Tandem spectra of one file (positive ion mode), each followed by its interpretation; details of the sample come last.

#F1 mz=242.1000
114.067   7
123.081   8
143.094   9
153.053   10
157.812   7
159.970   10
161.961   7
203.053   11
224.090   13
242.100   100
Tentatively pantothenic acid, CC(C)(CO)C(O)C(=O)NCCC(=O)O (C9H17NO5, [M+Na]+). Retention 0.6 min.

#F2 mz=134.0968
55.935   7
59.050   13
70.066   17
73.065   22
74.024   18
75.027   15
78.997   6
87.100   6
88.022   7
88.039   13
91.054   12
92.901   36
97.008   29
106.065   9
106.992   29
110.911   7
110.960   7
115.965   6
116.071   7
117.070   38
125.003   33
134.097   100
Ion formula probably C9H12N+. Much of the strong signal is not assigned to this ion. Retention 0.7 min.

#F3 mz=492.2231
65.990   6
67.101   5
80.948   5
91.890   7
107.049   100 <C7H7O+>
107.886   5
108.053   10
133.065   55 <C9H9O+>
134.068   7
147.080   8 <C10H11O+>
195.227   6
257.847   6
281.154   10 <C19H21O2+>
288.923   9
Ion C25H34NO9+, likely [M+NH4]+ of C25H30O9; structure open. Retention 3.3 min.

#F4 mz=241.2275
55.055   8 <C4H7+>
57.070   16 <C4H9+>
61.040   7
69.070   15 <C5H9+>
71.086   15 <C5H11+>
73.040   53 <C2H5N2O+>
83.086   11 <C6H11+>
87.064   4
89.082   4
95.086   6 <C7H11+>
97.101   10 <C7H13+>
111.117   5 <C8H15+>
130.159   9 <C8H20N+>
131.975   8
143.023   5
159.969   16
161.941   5
165.018   4
165.091   5
174.072   5
177.980   5
183.059   5
198.222   39 <C13H28N+ (loss of HNCO)>
199.226   8
209.060   6
220.922   5
226.082   11
241.228   100 <precursor>
Ion C14H29N2O+, likely [M+H]+ of C14H28N2O; structure open. Retention 4.5 min.
Ranked candidates for C14H28N2O [M+H]+: 5,5-dipentyl-1,3-diazinan-2-one, CCCCCC1(CCCCC)CNC(=O)NC1, p=8%; 4-undecylimidazolidin-2-one, CCCCCCCCCCCC1CNC(=O)N1, p=8%; other, p=84%

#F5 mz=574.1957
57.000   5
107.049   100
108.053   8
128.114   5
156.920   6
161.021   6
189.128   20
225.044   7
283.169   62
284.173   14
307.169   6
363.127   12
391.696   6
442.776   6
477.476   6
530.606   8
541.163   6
Small ions: 107.049 C7H7O+. Candidate ion formulas, none certain: C32H29N3NaO6+ (score 0.16, explains 62%). Retention 3.2 min.

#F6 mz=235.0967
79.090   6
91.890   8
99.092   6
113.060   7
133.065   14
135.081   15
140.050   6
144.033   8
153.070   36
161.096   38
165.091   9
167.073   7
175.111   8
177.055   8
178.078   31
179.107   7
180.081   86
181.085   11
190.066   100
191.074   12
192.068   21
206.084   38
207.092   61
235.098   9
Precursor loses C2H2O3 to 161.096. Small ions: 161.096 C11H13O+, 135.081 C9H11O+, 113.060 C6H9O2+. Retention 4.5 min.

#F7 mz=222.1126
58.066   45 <C3H8N+>
60.081   18 <C3H10N+>
79.055   27 <C6H7+>
84.960   6
91.054   11 <C7H7+>
93.070   83 <C7H9+>
102.948   7
111.044   7 <C6H7O2+>
113.060   13 <C6H9O2+>
113.964   65
119.050   7 <C8H7O+>
121.065   53 <C8H9O+>
131.974   10
137.965   18
141.959   54
155.975   29
156.975   7
156.983   19
159.946   7
159.969   34
161.969   9
165.055   100 <C9H9O3+ (loss of C3H7N)>
165.091   18 <C10H13O2+ (loss of C2H3NO)>
166.058   7
174.994   8
177.957   20
182.962   13
200.973   30
Ion C12H16NO3+, likely [M+H]+ of C12H15NO3; structure open. Retention 2.8 min.

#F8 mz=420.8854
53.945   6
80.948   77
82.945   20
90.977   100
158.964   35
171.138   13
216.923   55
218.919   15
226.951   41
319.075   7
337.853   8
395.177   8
Likely inorganic or metal-containing ion. Retention 6.8 min.

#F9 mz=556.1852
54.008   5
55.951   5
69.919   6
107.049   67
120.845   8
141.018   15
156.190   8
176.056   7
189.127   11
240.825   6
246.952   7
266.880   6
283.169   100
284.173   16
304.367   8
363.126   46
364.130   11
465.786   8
Small ions: 141.018 C6H5O4+, 107.049 C7H7O+. Candidate ion formulas, none certain: C28H31ClN3O7+ (score 0.08, explains 66%). Retention 3.7 min.

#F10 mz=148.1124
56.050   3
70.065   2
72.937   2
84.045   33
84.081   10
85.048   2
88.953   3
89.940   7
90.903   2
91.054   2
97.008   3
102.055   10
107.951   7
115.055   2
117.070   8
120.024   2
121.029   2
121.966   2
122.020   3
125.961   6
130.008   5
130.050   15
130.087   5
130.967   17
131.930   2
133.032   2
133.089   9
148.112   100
Ion formula probably C10H14N+. Another ion of the same compound would help confirm this. Retention 0.9 min.

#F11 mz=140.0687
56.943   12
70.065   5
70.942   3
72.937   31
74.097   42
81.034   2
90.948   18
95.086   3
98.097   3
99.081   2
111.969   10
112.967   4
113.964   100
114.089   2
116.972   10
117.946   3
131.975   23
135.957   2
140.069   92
Small ions: 70.065 C4H8N+. Retention 4.2 min.
